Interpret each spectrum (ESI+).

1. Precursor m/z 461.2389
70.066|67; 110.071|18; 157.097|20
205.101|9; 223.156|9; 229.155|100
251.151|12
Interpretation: Low-mass fragments fit 157.097 C7H13N2O2+, 110.071 C5H8N3+, 70.066 C4H8N+. Formula: undetermined. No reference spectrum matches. tR 3.8 min.

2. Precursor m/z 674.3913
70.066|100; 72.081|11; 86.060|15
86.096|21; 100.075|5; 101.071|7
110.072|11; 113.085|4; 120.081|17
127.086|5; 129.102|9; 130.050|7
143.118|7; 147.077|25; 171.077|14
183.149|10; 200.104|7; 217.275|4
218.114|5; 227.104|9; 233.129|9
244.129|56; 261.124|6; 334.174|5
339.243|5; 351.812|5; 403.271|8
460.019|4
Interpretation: Ion formula probably C33H52N7O8+. This scan alone may not settle the call. Estimated probability 0.77. tR 3.8 min.
Peak assignments: 339.243: C22H31N2O+; 261.124: C14H17N2O3+; 244.129: C10H18N3O4+; 233.129: C13H17N2O2+; 227.104: C11H11N6+; 218.114: C8H16N3O4+; 200.104: C8H14N3O3+; 183.149: C10H19N2O+; 171.077: C7H11N2O3+; 147.077: C5H11N2O3+; 143.118: C7H15N2O+; 130.050: C5H8NO3+; 129.102: C6H13N2O+; 127.086: C6H11N2O+; 120.081: C8H10N+; 110.072: C5H8N3+; 101.071: C4H9N2O+; 86.096: C5H12N+; 86.060: C4H8NO+; 72.081: C4H10N+; 70.066: C4H8N+

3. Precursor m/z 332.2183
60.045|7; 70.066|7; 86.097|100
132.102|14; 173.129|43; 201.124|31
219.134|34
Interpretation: [M+H]+ of C15H29N3O5; a weak lead is Leu-Ser-Ile, CCC(C)C(NC(=O)C(CO)NC(=O)C(N)CC(C)C)C(=O)O or something close to it. Estimated probability 0.51. tR 3.8 min.
Ranked candidates for C15H29N3O5 [M+H]+: Ile-Ser-Ile, CCC(C)C(N)C(=O)NC(CO)C(=O)NC(C(=O)O)C(C)CC, p=0.11; Leu-Ser-Leu, CC(C)CC(N)C(=O)NC(CO)C(=O)NC(CC(C)C)C(=O)O, p=0.06; Ile-Ser-Leu, CCC(C)C(N)C(=O)NC(CO)C(=O)NC(CC(C)C)C(=O)O, p=0.04; Leu-Ser-Ile, CCC(C)C(NC(=O)C(CO)NC(=O)C(N)CC(C)C)C(=O)O, p=0.04; none of these, p=0.75
Peak assignments: 219.134: C9H19N2O4+ (C6H11NO lost); 201.124: C9H17N2O3+ (C6H13NO2 lost); 173.129: C8H17N2O2+ (C7H13NO3 lost); 132.102: C6H14NO2+; 86.097: C5H12N+; 70.066: C4H8N+; 60.045: C2H6NO+

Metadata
Organism: Bacteroides thetaiotaomicron
Acquired on: Q Exactive
Study design: Time-course pilot of Bacteroides thetaiotaomicron grown anaerobically in diluted BHI supplemented with chemical compounds (IQ, phloretin, a reference chemical mix) at several volumes. Cultures are compared with uninoculated medium controls at 0, 6, 12 and 24 h to see microbial metabolism of the compounds.
Preparation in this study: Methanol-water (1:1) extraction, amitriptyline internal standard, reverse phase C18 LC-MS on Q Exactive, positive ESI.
Run details: strain: VPI-5482; setting: anaerobic; time: 0 h; method: C18 reverse phase, positive ESI, Q Exactive; dose: 10 uL; medium: diluted BHI; material: culture supernatant; extract: methanol-water (1:1); treatment: IQ
Project: Bacteroides thetaiotaomicron
Tags: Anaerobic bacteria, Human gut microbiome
